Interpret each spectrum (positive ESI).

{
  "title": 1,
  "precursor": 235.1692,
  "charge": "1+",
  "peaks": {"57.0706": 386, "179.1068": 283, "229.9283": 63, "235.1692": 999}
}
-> Likely 3,5-Ditert-butyl-4-hydroxybenzaldehyde, CC(C)(C)c1cc(C=O)cc(C(C)(C)C)c1O or a close isomer (C15H22O2, [M+H]+). RT = 2.8 min.
Fragment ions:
- m/z 235.1692 C15H23O2+ (precursor)
- m/z 179.1068 C11H15O2+ (loss of C4H8)
- m/z 57.0706 C4H9+ (loss of C11H14O2)
Possible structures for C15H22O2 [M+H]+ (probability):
- 3,5-Ditert-butyl-4-hydroxybenzaldehyde, CC(C)(C)c1cc(C=O)cc(C(C)(C)C)c1O, p=44%
- 3,5-Di-tert-butylsalicylaldehyde, CC(C)(C)c1cc(C=O)c(O)c(C(C)(C)C)c1, p=9%
- something else, p=47%

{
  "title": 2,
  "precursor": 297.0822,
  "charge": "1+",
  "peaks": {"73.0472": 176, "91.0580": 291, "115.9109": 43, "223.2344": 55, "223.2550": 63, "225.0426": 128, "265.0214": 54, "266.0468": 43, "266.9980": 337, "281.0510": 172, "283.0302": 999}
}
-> Reads as iron adduct ion (FeC10H25O4S+). RT = 2.7 min

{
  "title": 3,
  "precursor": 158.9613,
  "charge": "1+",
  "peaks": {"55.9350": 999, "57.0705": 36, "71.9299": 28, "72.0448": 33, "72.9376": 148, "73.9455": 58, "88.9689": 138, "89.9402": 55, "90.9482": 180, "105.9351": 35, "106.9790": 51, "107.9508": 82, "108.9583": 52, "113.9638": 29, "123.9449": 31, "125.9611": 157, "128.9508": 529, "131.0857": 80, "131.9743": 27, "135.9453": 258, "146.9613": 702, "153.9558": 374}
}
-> Reads as inorganic or metal-containing ion. RT = 2.9 min

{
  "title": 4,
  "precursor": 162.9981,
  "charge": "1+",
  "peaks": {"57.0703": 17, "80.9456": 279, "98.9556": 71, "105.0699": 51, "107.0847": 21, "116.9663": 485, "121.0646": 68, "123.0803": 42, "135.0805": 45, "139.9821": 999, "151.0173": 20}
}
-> Reads as inorganic or metal-containing ion. RT = 2.7 min

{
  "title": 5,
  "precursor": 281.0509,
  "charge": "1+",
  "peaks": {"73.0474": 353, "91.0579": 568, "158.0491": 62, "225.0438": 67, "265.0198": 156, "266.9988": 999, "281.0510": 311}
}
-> Reads as siloxane background ion. RT = 2.9 min

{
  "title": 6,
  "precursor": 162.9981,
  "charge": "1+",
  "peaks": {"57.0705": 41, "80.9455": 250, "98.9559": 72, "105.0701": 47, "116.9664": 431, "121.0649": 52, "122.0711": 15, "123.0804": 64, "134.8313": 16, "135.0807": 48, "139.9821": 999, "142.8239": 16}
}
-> Reads as inorganic or metal-containing ion. RT = 2.9 min

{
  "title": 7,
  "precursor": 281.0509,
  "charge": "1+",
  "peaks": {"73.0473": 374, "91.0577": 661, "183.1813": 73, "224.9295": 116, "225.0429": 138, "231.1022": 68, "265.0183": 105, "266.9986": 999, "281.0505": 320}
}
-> Reads as siloxane background ion. RT = 2.8 min

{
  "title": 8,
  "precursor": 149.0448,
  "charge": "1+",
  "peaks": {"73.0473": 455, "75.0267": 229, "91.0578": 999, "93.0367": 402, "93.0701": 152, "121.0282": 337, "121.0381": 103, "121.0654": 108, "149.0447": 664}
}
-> Formula: undetermined. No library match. RT = 2.7 min

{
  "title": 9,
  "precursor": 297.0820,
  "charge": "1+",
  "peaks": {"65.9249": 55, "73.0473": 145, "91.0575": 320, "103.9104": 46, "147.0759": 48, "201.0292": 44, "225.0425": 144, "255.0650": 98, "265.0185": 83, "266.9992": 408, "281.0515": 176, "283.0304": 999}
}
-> Reads as iron adduct ion (FeC10H25O4S+). RT = 2.7 min

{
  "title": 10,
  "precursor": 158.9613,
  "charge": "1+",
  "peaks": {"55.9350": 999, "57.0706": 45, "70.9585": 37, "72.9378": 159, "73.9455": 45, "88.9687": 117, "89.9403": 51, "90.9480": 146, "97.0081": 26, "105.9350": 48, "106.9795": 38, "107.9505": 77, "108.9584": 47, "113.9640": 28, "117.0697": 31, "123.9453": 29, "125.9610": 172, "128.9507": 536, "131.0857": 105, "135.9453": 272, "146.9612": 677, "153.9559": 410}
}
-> Reads as inorganic or metal-containing ion. RT = 2.8 min

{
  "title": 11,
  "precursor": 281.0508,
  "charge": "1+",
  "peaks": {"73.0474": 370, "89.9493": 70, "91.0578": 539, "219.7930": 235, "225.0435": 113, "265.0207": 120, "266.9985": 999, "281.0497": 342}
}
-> Reads as siloxane background ion. RT = 2.7 min

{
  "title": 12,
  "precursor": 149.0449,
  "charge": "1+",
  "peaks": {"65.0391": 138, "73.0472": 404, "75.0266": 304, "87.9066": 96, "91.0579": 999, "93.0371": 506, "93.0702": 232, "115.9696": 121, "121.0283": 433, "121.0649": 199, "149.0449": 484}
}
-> Formula: undetermined. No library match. RT = 2.9 min

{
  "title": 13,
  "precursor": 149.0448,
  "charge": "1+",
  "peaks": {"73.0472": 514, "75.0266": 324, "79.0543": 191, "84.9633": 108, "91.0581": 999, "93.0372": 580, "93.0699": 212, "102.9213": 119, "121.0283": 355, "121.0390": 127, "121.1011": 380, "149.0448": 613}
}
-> Small ions: 79.0543 C6H7+. Formula: undetermined. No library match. RT = 3.0 min

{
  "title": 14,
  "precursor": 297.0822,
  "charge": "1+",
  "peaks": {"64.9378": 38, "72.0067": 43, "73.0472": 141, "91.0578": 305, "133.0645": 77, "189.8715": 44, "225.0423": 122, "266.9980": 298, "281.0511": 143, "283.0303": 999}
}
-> Reads as iron adduct ion (FeC10H25O4S+). RT = 2.9 min

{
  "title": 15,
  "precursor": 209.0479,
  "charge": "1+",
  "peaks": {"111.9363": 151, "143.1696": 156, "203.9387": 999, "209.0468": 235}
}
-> Reads as inorganic or metal-containing ion. This scan alone may not settle the call. RT = 2.8 min

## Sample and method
MS platform: Q Exactive HF
Run type: medium control
Study: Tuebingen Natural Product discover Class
